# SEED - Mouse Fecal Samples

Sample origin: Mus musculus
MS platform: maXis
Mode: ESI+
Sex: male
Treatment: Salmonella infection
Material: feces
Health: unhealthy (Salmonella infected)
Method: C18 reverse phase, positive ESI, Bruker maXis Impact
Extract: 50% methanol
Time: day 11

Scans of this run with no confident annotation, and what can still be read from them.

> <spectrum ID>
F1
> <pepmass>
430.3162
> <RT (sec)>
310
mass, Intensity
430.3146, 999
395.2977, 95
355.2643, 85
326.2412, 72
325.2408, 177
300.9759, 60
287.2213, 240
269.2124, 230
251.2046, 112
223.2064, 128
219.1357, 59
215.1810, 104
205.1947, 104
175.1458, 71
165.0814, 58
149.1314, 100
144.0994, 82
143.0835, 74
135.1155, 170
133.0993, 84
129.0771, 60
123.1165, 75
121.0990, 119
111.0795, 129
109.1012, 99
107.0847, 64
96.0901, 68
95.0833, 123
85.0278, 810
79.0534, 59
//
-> The ion is C23H44NO6+. This scan alone may not settle the call. Estimated probability 0.97.
Peaks: 79.0534 C6H7+; 85.0278 C4H5O2+; 107.0847 C8H11+; 109.1012 C8H13+; 111.0795 C7H11O+; 123.1165 C9H15+; 135.1155 C10H15+; 149.1314 C11H17+; 205.1947 C15H25+; 219.1357 C14H19O2+; 287.2213 C16H31O4+; 430.3146 precursor

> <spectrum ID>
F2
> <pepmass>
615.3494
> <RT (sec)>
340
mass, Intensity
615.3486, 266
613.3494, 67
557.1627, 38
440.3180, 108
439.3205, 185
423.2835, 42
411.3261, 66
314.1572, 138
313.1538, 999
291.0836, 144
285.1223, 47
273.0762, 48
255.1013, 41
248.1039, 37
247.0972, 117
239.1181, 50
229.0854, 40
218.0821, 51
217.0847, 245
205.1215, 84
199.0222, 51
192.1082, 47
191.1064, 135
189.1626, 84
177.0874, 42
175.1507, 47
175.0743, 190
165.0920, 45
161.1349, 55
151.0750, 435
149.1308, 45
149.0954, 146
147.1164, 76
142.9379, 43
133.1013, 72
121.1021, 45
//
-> Likely formula C33H52O9 ([M+Na]+, ion C33H52NaO9+). This ion alone may not settle the call. Estimated probability 0.72.
Peaks: 133.1013 C10H13+; 147.1164 C11H15+; 149.0954 C10H13O+; 149.1308 C11H17+; 151.0750 C9H11O2+; 175.0743 C11H11O2+; 177.0874 C9H14NaO2+; 189.1626 C14H21+; 191.1064 C12H15O2+; 199.0222 C8H7O6+; 205.1215 C13H17O2+; 217.0847 C13H13O3+; 229.0854 C14H13O3+; 255.1013 C16H15O3+; 411.3261 C28H43O2+; 423.2835 C26H40NaO3+; 439.3205 C29H43O3+; 615.3486 precursor

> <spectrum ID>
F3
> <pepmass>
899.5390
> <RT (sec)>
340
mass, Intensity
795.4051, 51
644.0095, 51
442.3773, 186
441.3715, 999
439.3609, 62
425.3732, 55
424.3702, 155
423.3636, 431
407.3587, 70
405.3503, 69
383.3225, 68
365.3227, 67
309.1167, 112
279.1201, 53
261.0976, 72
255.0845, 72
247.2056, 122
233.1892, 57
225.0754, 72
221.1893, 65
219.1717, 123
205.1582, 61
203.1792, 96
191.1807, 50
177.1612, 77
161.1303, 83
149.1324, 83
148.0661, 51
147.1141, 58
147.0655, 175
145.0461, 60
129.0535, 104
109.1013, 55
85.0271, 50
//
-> Likely formula C47H78O16 ([M+H]+, ion C47H79O16+). Estimated probability 0.75.
Peaks: 85.0271 C4H5O2+; 109.1013 C8H13+; 129.0535 C6H9O3+; 147.0655 C6H11O4+; 149.1324 C11H17+; 203.1792 C15H23+; 205.1582 C14H21O+; 219.1717 C15H23O+; 221.1893 C15H25O+; 225.0754 C11H13O5+; 233.1892 C16H25O+; 247.2056 C17H27O+; 255.0845 C12H15O6+; 279.1201 C15H19O5+; 309.1167 C12H21O9+; 405.3503 C30H45+; 424.3702 C30H48O+•; 441.3715 C30H49O2+

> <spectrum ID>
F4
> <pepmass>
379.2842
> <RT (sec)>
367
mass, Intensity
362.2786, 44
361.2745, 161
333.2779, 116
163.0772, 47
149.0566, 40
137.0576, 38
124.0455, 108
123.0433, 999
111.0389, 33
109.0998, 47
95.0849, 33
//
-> Likely formula C23H38O4 ([M+H]+, ion C23H39O4+). Estimated probability 0.80.
Peaks: 109.0998 C8H13+; 123.0433 C7H7O2+; 333.2779 C22H37O2+
Ranked candidates for C23H38O4 [M+H]+: 17-(3,5-dihydroxyphenyl)heptadecanoic acid, O=C(O)CCCCCCCCCCCCCCCCc1cc(O)cc(O)c1 (in silico), p=0.13; CC(CCCCCCCCCCCCCCc1cc(O)cc(O)c1)C(=O)O (in silico), p=0.03; other, p=0.84

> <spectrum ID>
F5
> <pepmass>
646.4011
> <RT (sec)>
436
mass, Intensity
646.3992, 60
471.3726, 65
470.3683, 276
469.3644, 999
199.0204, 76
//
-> No confident match or formula.

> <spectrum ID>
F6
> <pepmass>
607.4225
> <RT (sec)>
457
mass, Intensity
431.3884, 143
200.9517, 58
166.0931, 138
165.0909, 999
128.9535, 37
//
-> Likely formula C35H58O8 ([M+H]+, ion C35H59O8+). Class: Prenol lipids. Estimated probability 0.80.
Peaks: 165.0909 C10H13O2+; 431.3884 C29H51O2+
Ranked candidates for C35H58O8 [M+H]+: Cc1c(C)c2c(c(C)c1OC1OC(C(=O)O)C(O)C(O)C1O)CCC(C)(CCCC(C)CCCC(C)CCCC(C)C)O2 (in silico), p=0.20; other, p=0.80
